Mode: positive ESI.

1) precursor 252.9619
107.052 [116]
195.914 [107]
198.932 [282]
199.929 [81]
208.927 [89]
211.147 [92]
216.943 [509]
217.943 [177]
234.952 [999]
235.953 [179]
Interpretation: Precursor loses H2O to 234.952. No confident formula. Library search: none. Eluted at 136 s.

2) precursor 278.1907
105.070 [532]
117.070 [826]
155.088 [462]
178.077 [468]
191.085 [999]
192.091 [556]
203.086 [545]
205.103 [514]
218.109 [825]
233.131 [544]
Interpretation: Composition C20H24N+; not identified further. A better scan would help confirm this. Eluted at 136 s.

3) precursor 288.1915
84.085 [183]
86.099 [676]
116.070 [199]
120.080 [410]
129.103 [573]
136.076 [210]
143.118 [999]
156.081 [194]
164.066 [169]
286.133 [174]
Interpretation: Composition C13H26N3O4+; not identified further. A better scan would help confirm this. Much of the strong signal is not assigned to this ion. Eluted at 140 s.

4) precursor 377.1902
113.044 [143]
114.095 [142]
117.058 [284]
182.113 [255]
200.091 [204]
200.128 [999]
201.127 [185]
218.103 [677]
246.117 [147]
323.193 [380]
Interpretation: No confident formula. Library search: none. Eluted at 140 s.

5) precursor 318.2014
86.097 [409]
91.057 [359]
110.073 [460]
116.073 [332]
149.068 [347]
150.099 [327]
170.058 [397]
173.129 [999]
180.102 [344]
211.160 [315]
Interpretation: Tentative composition C14H28N3O5+. A better scan would help confirm this. Eluted at 142 s.

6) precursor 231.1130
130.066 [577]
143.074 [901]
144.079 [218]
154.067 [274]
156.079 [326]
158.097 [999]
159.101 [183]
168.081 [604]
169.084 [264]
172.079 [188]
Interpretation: [M+H]+ of C13H14N2O2, probably Tetrahydroharman-3-carboxylic acid, CC1NC(C(=O)O)Cc2c1[nH]c1ccccc21. Class: Harmala alkaloids. A better scan would help confirm this. Eluted at 144 s.
Ranked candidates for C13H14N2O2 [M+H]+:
Tetrahydroharman-3-carboxylic acid, CC1NC(C(=O)O)Cc2c1[nH]c1ccccc21 (0.80)
none of these (0.20)

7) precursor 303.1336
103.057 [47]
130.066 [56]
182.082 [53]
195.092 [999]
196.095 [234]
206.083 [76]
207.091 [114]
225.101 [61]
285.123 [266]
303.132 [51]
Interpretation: Precursor loses H2O to 285.123. Tentatively Aspergillspin B, OCC(O)C(O)CC(O)c1nccc2c1[nH]c1ccccc12 (C16H18N2O4, [M+H]+). Class: Harmala alkaloids. Eluted at 146 s.
Ranked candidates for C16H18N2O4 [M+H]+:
Aspergillspin B, OCC(O)C(O)CC(O)c1nccc2c1[nH]c1ccccc12 (0.59)
none of these (0.41)

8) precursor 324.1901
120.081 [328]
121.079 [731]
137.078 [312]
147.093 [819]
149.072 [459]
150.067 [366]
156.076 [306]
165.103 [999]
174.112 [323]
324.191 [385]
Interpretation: Tentative composition C16H26N3O4+. A better scan would help confirm this. Eluted at 147 s.

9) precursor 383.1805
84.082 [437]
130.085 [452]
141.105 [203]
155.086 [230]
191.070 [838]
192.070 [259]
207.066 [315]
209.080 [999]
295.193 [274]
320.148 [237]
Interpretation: Small ions: 155.086 C12H11+. No confident formula. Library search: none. Eluted at 148 s.

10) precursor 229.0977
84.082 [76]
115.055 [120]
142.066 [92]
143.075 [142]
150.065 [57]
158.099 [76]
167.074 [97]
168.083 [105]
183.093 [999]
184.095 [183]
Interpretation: Precursor loses CH2O2 to 183.093. Tentative composition C13H13N2O2+. Eluted at 149 s.

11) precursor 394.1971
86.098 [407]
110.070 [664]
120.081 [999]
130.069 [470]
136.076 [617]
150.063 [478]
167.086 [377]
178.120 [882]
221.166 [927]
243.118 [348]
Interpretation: Tentative composition C19H28N3O6+. Eluted at 150 s.

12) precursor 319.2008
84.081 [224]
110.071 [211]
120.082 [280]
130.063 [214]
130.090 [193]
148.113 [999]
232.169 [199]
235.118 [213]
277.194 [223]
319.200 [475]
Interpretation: Tentative composition C18H27N2O3+. A better scan would help confirm this. Much of the strong signal is not assigned to this ion. Eluted at 151 s.

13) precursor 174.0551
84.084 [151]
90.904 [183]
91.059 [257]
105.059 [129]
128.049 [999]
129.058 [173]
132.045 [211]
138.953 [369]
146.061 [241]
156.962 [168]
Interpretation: Precursor loses CO to 146.061, C2H2O to 132.045, CH2O2 to 128.049. Ion C10H8NO2+, likely [M+H]+ of C10H7NO2; structure open. Much of the strong signal is not assigned to this ion. Eluted at 153 s.

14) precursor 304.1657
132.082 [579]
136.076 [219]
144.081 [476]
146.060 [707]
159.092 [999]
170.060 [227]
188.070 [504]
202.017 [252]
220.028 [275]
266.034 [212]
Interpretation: Ion C16H22N3O3+, likely [M+H]+ of C16H21N3O3; structure open. Class: Carboxylic acids and derivatives. Eluted at 153 s.
Ranked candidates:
tryptophylvaline, CC(C)C(NC(=O)C(N)Cc1c[nH]c2ccccc12)C(=O)O as [M+H]+ (0.15)
2-(2-aminopentanoylamino)-3-(1H-indol-3-yl)propanoic acid, CCCC(N)C(=O)NC(Cc1c[nH]c2ccccc12)C(=O)O as [M+H]+ (0.08)
Val-trp, CC(C)C(N)C(=O)NC(Cc1c[nH]c2ccccc12)C(=O)O as [M+H]+ (0.08)
CC(=O)C=C(C)NC(Cc1c[nH]c2ccccc12)C(=O)O as [M+NH4]+ (0.03)
none of these (0.66)

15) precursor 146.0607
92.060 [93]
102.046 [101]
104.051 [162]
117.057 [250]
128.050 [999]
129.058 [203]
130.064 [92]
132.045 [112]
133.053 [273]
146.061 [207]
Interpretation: Precursor loses H2O to 128.050, C2H2O to 104.051. Tentative composition C9H8NO+. Eluted at 156 s.

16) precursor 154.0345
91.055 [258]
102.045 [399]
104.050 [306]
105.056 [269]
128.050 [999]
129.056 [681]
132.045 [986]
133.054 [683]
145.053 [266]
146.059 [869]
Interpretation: Small ions: 91.055 C7H7+. No confident formula. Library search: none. Eluted at 156 s.

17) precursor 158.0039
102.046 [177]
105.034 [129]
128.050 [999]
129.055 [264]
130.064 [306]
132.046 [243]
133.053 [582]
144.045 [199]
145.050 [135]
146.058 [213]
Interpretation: No confident formula. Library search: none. Eluted at 157 s.

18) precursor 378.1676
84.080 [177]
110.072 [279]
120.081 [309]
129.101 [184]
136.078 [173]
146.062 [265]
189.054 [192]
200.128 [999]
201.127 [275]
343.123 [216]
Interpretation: Tentative composition C18H24N3O6+. A better scan would help confirm this. Eluted at 158 s.

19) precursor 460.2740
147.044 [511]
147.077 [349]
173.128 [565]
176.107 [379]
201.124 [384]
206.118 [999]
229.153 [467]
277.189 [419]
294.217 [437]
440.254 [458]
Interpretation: Tentative composition C20H38N5O7+. A better scan would help confirm this. Eluted at 158 s.

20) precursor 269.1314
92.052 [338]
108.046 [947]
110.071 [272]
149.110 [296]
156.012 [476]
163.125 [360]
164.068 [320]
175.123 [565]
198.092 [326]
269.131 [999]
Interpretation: Small ions: 110.071 C5H8N3+. No confident formula. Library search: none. Eluted at 159 s.

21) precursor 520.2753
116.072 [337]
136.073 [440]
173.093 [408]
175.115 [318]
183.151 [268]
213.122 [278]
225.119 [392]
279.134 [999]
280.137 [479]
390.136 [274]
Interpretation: Small ions: 116.072 C5H10NO2+. No confident formula. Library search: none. Eluted at 160 s.

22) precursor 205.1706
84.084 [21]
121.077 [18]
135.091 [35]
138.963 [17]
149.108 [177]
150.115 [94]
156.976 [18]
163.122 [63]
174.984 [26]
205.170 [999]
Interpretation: Precursor loses C4H8 to 149.108. Ion C13H21N2+, likely [M+H]+ of C13H20N2; structure open. A better scan would help confirm this. Eluted at 162 s.

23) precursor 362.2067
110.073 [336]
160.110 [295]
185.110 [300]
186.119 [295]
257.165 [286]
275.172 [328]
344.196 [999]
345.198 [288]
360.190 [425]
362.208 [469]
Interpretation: Precursor loses H2O to 344.196. Tentative composition C19H28N3O4+. A better scan would help confirm this. Eluted at 163 s.

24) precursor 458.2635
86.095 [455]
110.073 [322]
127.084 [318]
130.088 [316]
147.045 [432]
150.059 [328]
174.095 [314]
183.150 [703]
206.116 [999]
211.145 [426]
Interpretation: No confident formula. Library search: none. Eluted at 163 s.

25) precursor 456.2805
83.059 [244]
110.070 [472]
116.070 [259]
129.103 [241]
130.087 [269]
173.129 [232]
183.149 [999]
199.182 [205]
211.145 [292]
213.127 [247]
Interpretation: Small ions: 130.087 C6H12NO2+, 129.103 C6H13N2O+. No confident formula. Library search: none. Eluted at 165 s.

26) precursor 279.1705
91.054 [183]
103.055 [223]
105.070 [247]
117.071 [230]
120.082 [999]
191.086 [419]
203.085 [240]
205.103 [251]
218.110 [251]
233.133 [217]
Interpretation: Tentatively Phenylalanylisoleucine, CCC(C)C(NC(=O)C(N)Cc1ccccc1)C(=O)O or a related isomer (C15H22N2O3, [M+H]+). Class: Carboxylic acids and derivatives. Eluted at 165 s.

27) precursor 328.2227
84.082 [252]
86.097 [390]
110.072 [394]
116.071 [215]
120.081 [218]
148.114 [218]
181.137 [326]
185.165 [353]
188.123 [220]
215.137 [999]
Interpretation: Composition C16H30N3O4+; not identified further. A better scan would help confirm this. Eluted at 165 s.

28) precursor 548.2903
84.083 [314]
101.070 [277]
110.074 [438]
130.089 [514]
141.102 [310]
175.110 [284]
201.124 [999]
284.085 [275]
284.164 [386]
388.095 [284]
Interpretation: Tentative composition C23H42N5O10+. A better scan would help confirm this. Eluted at 166 s.

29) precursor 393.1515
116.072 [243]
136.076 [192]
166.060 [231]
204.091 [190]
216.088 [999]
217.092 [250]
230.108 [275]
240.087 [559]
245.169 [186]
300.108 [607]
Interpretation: Tentatively COC(=O)NC(C(=O)OC)C(O)Cc1c(C)nc2n(C)c3nc[nH]c3c(=O)n12 (C16H20N6O6, [M+H]+). A better scan would help confirm this. Eluted at 168 s.
Ranked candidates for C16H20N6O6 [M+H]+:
COC(=O)NC(C(=O)OC)C(O)Cc1c(C)nc2n(C)c3nc[nH]c3c(=O)n12 (0.60)
none of these (0.40)

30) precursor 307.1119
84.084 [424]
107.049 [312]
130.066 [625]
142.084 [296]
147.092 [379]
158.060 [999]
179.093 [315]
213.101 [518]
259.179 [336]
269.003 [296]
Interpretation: Small ions: 147.092 C9H11N2+, 107.049 C7H7O+. No confident formula. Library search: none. Eluted at 172 s.

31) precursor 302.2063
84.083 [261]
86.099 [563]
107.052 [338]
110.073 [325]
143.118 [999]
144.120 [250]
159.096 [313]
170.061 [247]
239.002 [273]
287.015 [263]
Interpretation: Tentative composition C14H28N3O4+. A better scan would help confirm this. Much of the strong signal is not assigned to this ion. Eluted at 172 s.

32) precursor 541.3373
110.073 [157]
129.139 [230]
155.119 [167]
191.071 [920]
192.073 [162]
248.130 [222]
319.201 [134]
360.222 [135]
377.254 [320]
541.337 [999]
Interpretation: Tentative composition C30H45N4O5+. A better scan would help confirm this. Eluted at 175 s.

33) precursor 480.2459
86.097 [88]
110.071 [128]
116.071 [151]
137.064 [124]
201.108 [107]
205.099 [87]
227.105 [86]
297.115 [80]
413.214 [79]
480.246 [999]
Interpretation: Ion C25H35N3NaO5+, likely [M+Na]+ of C25H35N3O5; structure open. Class: Phenols. This ion alone may not settle the call. Eluted at 175 s.

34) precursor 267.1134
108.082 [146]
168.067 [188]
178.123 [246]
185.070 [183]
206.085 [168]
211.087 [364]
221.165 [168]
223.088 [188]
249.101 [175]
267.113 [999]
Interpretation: Ion C16H15N2O2+, likely [M+H]+ of C16H14N2O2; structure open. Eluted at 176 s.

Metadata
Organism: Mus musculus
Instrument: maXis
Study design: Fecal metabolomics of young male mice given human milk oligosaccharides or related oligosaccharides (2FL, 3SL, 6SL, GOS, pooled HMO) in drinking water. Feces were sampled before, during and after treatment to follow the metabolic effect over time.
Material: feces
Treatment stage: Treatment
Method: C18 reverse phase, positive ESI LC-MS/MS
Treatment: 2FL in drinking water
Time: day of treatment: d3
